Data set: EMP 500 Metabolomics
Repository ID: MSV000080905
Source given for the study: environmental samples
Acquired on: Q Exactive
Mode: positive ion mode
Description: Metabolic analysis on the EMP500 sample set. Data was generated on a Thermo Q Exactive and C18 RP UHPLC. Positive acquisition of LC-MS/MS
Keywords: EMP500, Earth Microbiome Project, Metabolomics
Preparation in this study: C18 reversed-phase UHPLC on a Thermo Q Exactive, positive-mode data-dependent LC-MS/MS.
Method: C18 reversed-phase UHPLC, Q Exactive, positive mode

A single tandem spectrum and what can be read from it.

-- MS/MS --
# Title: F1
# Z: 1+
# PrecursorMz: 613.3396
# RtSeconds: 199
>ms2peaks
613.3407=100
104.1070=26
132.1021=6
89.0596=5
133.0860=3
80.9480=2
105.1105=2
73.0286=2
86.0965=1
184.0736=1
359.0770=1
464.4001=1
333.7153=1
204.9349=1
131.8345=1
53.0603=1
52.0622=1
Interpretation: Composition C26H54NaO14+; not identified further. Another ion of the same compound would help confirm this.
